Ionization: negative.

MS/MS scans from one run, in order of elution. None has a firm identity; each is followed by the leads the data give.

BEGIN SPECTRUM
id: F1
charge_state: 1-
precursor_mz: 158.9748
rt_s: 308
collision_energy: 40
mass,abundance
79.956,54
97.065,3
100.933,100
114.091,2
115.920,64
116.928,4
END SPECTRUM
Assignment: Reads as inorganic or metal-containing ion. Estimated probability 0.80.

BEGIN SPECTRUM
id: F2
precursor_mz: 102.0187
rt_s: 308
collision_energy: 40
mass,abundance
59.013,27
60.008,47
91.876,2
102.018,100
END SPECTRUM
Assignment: Tentative composition C3H4NO3-. Estimated probability 0.83.
Assigned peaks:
102.018: C3H4NO3- (precursor)
60.008: CH2NO2-
59.013: C2H3O2-

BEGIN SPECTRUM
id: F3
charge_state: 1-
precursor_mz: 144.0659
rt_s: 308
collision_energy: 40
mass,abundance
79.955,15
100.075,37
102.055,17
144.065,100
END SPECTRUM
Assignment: [M-H]- of C6H11NO3; a weak lead is 4-acetamidobutanoate, CC(=O)NCCCC(=O)O or something close to it. Class: Carboxylic acids and derivatives. Estimated probability 0.58. The spectrum may be mixed.
Assigned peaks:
144.065: C6H10NO3- (precursor)
102.055: C4H8NO2-
100.075: C5H10NO-
Possible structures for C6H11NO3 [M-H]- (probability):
4-acetamidobutanoate, CC(=O)NCCCC(=O)O 0.27
2-acetamidobutanoic acid, CCC(NC(C)=O)C(=O)O 0.16
something else 0.57

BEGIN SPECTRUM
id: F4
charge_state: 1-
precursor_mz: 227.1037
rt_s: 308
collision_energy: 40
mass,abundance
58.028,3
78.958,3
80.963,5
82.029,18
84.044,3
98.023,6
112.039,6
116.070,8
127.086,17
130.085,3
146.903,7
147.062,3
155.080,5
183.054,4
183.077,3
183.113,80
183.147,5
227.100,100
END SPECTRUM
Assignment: [M-H]- of C10H16N2O4; probably Pyroglutamylvaline, CC(C)C(NC(=O)C1CCC(=O)N1)C(=O)O or a near isomer. Class: Carboxylic acids and derivatives. Estimated probability 0.75.
Assigned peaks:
227.100: C10H15N2O4- (precursor)
183.113: C9H15N2O2-
155.080: C7H11N2O2-
127.086: C6H11N2O-
116.070: C5H10NO2-
112.039: C5H6NO2-
98.023: C4H4NO2-
82.029: C4H4NO-
Possible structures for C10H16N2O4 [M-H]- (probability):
Pyroglutamylvaline, CC(C)C(NC(=O)C1CCC(=O)N1)C(=O)O 0.75
2-[(5-oxopyrrolidine-2-carbonyl)amino]pentanoic acid, CCCC(NC(=O)C1CCC(=O)N1)C(=O)O 0.04
something else 0.21

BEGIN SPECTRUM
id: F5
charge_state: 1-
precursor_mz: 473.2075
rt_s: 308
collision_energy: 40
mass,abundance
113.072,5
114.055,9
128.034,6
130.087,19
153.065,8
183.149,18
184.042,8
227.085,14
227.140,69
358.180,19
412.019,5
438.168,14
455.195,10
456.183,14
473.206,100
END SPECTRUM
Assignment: Likely magnesium adduct ion: MgC18H33N4O9-. Estimated probability 0.51.

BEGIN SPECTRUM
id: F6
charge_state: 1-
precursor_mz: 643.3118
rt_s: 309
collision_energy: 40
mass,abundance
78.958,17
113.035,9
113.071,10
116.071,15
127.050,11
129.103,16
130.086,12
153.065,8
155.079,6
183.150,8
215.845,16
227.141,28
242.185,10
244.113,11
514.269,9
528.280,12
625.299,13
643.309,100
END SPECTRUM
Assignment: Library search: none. Formula: undetermined. Neutral losses: H2O to 625.299, C5H7NO3 to 514.269. By mass alone: 116.071 C5H10NO2-.

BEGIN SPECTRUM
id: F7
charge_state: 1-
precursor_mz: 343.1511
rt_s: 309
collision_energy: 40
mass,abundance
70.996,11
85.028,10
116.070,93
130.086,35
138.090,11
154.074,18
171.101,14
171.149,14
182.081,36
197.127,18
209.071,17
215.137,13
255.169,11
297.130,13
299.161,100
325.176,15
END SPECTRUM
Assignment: Tentative composition C15H23N2O7-. Estimated probability 0.71.
Assigned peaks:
299.161: C14H23N2O5-
255.169: C13H23N2O3-
215.137: C10H19N2O3-
209.071: C13H9N2O-
197.127: C10H17N2O2-
182.081: C9H12NO3-
171.149: C9H19N2O-
171.101: C9H15O3-
138.090: C8H12NO-
130.086: C6H12NO2-
116.070: C5H10NO2-
85.028: C4H5O2-

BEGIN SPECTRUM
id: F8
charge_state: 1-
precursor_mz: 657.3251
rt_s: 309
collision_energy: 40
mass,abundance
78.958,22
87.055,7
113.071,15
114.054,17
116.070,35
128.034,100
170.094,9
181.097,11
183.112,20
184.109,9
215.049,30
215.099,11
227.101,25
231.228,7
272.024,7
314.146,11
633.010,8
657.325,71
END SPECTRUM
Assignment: C32H45N6O9-; most likely C32H46N6O9 as [M-H]-. No structure assigned. Estimated probability 0.86.
Assigned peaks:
657.325: C32H45N6O9- (precursor)
272.024: C7H6N5O7-
231.228: C10H27N6-
227.101: C10H15N2O4-
215.099: C4H15N4O6-
183.112: C9H15N2O2-
181.097: C9H13N2O2-
128.034: C5H6NO3-
116.070: C5H10NO2-
114.054: C5H8NO2-
113.071: C5H9N2O-
Possible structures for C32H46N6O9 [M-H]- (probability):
CC(N)C(=O)N1CCCC1C(=O)NC(Cc1ccccc1)C(=O)N1CCCC1C(=O)NC(CCC(=O)O)C(=O)NC(C(=O)O)C(C)C (in silico) 0.15
something else 0.85

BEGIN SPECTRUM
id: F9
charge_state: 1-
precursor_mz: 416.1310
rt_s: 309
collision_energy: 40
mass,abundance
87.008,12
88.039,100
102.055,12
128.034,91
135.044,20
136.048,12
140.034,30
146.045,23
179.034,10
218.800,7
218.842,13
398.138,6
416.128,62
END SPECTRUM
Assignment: C16H22N3O10-; most likely C16H23N3O10 as [M-H]-. No structure assigned. A better scan would help confirm this. Estimated probability 0.79. The spectrum may be mixed.
Assigned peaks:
416.128: C16H22N3O10- (precursor)
179.034: C9H7O4-
146.045: C5H8NO4-
140.034: C6H6NO3-
135.044: C8H7O2-
128.034: C5H6NO3-
102.055: C4H8NO2-
88.039: C3H6NO2-
87.008: C3H3O3-

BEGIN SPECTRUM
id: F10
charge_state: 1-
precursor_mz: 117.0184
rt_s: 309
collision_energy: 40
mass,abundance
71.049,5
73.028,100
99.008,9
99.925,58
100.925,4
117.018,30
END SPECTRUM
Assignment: [M-H]- of C4H6O4; best candidate, uncertain: Succinic acid, O=C(O)CCC(=O)O. Estimated probability 0.65. The spectrum may be mixed.
Assigned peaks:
117.018: C4H5O4- (precursor)
99.008: C4H3O3-
73.028: C3H5O2-
Possible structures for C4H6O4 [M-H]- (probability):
Succinic acid, O=C(O)CCC(=O)O 0.65
something else 0.35

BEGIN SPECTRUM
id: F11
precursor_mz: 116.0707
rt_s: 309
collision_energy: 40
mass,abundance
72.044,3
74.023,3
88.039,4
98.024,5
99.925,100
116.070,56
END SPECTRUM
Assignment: C5H10NO2-; most likely C5H11NO2 as [M-H]-. No structure assigned. The spectrum may be mixed.

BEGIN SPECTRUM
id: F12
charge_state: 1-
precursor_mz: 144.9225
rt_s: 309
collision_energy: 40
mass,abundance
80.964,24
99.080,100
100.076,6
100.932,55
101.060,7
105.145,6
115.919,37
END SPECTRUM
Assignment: Reads as inorganic or metal-containing ion. Estimated probability 0.80. The spectrum may be mixed.

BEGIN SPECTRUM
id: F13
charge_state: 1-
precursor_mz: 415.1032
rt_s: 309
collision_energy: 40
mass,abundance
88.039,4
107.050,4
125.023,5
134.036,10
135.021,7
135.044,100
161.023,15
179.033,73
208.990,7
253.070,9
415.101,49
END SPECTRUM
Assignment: [M-H]- of C21H20O9; a weak lead is O=C(C=Cc1ccc(O)c(O)c1)OCC(O)COC(=O)C=Cc1ccc(O)c(O)c1 or something close to it. Estimated probability 0.51.
Assigned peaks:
415.101: C21H19O9- (precursor)
253.070: C12H13O6-
208.990: C5H5O9-
179.033: C9H7O4-
161.023: C9H5O3-
135.044: C8H7O2-
125.023: C6H5O3-
107.050: C7H7O-
Possible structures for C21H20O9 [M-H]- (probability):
O=C(C=Cc1ccc(O)c(O)c1)OCC(O)COC(=O)C=Cc1ccc(O)c(O)c1 0.24
O=C(C=Cc1ccc(O)c(O)c1)OCC(CO)OC(=O)C=Cc1ccc(O)c(O)c1 0.14
something else 0.62

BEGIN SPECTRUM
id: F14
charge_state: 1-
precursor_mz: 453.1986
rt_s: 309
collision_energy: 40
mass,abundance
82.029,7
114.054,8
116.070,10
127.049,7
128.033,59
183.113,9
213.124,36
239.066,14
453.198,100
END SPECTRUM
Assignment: Likely magnesium adduct ion: MgC18H36NO8Cl-. Estimated probability 0.52.

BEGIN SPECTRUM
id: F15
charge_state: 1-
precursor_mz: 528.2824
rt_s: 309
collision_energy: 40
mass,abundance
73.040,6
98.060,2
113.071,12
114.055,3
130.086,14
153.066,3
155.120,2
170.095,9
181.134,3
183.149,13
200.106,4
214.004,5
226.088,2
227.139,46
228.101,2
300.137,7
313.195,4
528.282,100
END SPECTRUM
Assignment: [M-H]- of C27H39N5O6; a weak lead is CCC(C)C(NC(=O)C1CCCN1C(=O)C(Cc1ccccc1)NC(=O)C1CCCN1C(=O)CN)C(=O)O or something close to it. Class: Polypeptides. Estimated probability 0.52.
Assigned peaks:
528.282: C27H38N5O6- (precursor)
313.195: C24H25-
228.101: C14H14NO2-
227.139: C11H19N2O3-
200.106: C13H14NO-
183.149: C10H19N2O-
181.134: C10H17N2O-
170.095: C12H12N-
153.066: C7H9N2O2-
130.086: C6H12NO2-
114.055: C5H8NO2-
113.071: C5H9N2O-
98.060: C5H8NO-
73.040: C2H5N2O-
Possible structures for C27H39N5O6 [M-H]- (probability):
CC(C)CC(NC(=O)C1CCCN1C(=O)C(Cc1ccccc1)NC(=O)C1CCCN1C(=O)CN)C(=O)O 0.16
CCC(C)C(NC(=O)C1CCCN1C(=O)C(Cc1ccccc1)NC(=O)C1CCCN1C(=O)CN)C(=O)O 0.08
something else 0.76

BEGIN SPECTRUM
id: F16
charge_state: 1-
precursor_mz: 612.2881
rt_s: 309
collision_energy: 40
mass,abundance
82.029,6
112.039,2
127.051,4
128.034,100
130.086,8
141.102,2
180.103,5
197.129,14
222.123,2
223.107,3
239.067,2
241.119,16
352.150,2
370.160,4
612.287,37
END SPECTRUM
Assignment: C27H42N5O11-; most likely C27H43N5O11 as [M-H]-. No structure assigned. Class: Polypeptides. Estimated probability 0.89.
Assigned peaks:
612.287: C27H42N5O11- (precursor)
197.129: C10H17N2O2-
180.103: C10H14NO2-
130.086: C6H12NO2-
128.034: C5H6NO3-
82.029: C4H4NO-

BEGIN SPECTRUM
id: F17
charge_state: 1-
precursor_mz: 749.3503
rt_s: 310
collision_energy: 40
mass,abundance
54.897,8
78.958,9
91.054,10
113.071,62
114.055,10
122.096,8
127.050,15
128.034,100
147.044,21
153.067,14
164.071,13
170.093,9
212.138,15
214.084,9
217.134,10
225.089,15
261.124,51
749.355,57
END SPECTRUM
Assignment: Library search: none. Formula: undetermined. By mass alone: 128.034 C5H6NO3-, 122.096 C8H12N-, 114.055 C5H8NO2-, 113.071 C5H9N2O-.

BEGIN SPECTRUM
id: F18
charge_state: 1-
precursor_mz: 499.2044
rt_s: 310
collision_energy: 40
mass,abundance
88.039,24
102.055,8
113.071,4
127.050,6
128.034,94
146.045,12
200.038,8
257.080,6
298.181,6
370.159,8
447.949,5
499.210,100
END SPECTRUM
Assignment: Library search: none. Formula candidates: C21H31N4O10- (94% of fragment height). By mass alone: 128.034 C5H6NO3-, 102.055 C4H8NO2-, 88.039 C3H6NO2-.

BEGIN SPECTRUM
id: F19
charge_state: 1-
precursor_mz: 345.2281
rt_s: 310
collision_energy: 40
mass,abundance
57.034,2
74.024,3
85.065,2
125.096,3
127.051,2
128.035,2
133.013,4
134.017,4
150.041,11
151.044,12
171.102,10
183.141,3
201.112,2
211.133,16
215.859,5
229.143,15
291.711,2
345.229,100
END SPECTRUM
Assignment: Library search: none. Formula: undetermined. By mass alone: 74.024 C2H4NO2-, 57.034 C3H5O-. Possible markers: 74.024 (glycinate).

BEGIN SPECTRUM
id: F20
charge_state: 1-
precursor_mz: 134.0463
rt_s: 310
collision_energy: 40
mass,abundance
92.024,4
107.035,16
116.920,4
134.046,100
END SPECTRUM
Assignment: The ion is C5H4N5-. A better scan would help confirm this. Estimated probability 0.98.
Assigned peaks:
134.046: C5H4N5- (precursor)
107.035: C4H3N4-
92.024: C4H2N3-

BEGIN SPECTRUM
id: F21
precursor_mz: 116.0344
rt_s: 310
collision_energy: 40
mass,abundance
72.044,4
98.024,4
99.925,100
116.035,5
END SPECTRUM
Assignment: C4H6NO3-; most likely C4H7NO3 as [M-H]-. No structure assigned. The spectrum may be mixed.

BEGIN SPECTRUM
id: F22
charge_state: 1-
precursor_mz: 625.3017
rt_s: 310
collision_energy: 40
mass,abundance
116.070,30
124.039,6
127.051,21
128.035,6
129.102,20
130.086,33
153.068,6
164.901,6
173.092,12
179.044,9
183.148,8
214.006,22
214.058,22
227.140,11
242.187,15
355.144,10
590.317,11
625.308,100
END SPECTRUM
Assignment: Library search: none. Formula: undetermined. By mass alone: 128.035 C5H6NO3-, 116.070 C5H10NO2-.

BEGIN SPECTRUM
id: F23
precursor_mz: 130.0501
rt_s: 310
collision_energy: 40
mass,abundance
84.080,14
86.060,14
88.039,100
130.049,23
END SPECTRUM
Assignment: [M-H]- of C5H9NO3; best candidate, uncertain: N-acetylalanine, CC(=O)NC(C)C(=O)O. Class: Carboxylic acids and derivatives. Estimated probability 0.65. The spectrum may be mixed.
Assigned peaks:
130.049: C5H8NO3- (precursor)
88.039: C3H6NO2-
86.060: C4H8NO-
Possible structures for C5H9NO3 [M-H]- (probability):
N-acetylalanine, CC(=O)NC(C)C(=O)O 0.65
something else 0.35

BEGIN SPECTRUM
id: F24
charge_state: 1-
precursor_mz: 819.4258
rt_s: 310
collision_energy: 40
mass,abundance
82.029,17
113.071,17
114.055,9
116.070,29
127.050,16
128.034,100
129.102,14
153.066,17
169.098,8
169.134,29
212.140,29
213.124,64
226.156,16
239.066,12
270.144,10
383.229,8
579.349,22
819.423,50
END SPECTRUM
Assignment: C38H59N8O12-; most likely C38H60N8O12 as [M-H]-. No structure assigned. Class: Polypeptides. Estimated probability 0.74.
Assigned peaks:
819.423: C38H59N8O12- (precursor)
213.124: C10H17N2O3-
169.134: C9H17N2O-
169.098: C8H13N2O2-
153.066: C7H9N2O2-
129.102: C6H13N2O-
128.034: C5H6NO3-
127.050: C5H7N2O2-
116.070: C5H10NO2-
114.055: C5H8NO2-
113.071: C5H9N2O-
82.029: C4H4NO-

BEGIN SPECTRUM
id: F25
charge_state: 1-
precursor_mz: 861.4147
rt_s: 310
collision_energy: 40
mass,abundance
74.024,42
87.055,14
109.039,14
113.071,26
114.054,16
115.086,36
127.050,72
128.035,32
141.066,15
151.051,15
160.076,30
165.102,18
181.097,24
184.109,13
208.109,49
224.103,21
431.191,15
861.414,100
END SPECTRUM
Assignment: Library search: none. Formula: undetermined. By mass alone: 128.035 C5H6NO3-, 115.086 C5H11N2O-, 113.071 C5H9N2O-, 109.039 C5H5N2O-, 87.055 C3H7N2O-, 74.024 C2H4NO2-. Possible markers: 74.024 (glycinate).
